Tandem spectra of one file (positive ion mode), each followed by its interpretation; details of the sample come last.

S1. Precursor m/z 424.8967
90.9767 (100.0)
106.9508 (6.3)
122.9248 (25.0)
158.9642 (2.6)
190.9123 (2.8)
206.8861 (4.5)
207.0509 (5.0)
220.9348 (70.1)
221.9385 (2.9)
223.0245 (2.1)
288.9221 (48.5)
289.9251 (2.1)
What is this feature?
Likely inorganic or metal-containing ion. A better scan would help confirm this. RT 36 s.

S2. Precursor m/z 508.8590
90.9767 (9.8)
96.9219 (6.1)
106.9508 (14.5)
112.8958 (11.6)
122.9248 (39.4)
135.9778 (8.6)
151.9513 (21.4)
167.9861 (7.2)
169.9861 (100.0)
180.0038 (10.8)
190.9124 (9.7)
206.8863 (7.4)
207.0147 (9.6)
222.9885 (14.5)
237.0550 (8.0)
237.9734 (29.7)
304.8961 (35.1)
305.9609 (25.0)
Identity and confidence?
Likely inorganic or metal-containing ion. RT 37 s.

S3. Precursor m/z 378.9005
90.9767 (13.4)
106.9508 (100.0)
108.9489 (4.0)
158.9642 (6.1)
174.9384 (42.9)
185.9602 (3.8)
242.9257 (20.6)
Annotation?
Likely inorganic or metal-containing ion. RT 37 s.

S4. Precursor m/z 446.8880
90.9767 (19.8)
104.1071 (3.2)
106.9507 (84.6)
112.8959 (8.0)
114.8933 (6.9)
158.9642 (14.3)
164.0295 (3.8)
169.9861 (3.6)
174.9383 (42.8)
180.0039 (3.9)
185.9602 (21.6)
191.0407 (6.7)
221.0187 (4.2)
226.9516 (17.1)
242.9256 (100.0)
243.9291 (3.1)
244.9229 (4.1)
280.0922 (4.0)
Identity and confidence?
Likely inorganic or metal-containing ion. RT 37 s.

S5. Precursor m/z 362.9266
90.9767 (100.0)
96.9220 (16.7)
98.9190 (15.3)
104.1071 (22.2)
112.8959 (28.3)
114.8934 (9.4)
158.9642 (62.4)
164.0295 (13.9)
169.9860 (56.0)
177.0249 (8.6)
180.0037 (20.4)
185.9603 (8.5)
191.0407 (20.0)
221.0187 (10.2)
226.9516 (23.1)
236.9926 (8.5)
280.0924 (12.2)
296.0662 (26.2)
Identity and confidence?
Likely inorganic or metal-containing ion. A better scan would help confirm this. RT 37 s.

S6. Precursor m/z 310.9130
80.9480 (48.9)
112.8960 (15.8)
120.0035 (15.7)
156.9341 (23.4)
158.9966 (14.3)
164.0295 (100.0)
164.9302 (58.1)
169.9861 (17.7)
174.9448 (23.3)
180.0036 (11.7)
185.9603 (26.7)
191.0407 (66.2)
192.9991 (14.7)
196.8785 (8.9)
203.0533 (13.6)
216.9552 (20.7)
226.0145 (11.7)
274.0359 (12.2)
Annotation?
Likely inorganic or metal-containing ion. A better scan would help confirm this. RT 37 s.

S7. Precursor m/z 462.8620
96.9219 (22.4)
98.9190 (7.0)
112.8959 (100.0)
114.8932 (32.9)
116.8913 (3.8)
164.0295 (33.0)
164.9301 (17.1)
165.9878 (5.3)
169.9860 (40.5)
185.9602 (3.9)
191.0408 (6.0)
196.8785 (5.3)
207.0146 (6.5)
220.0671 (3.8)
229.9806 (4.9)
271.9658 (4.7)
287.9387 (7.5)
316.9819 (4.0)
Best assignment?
Likely inorganic or metal-containing ion. RT 38 s.

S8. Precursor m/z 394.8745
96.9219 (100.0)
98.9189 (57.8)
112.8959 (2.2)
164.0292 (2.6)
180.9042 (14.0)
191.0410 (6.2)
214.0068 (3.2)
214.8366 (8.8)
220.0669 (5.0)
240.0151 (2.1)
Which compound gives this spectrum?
Likely inorganic or metal-containing ion. RT 38 s.

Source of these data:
Organism: Rattus norvegicus
Instrument: Q Exactive
Sex: female
Title: Nicotine Feeding Response Metabolomics
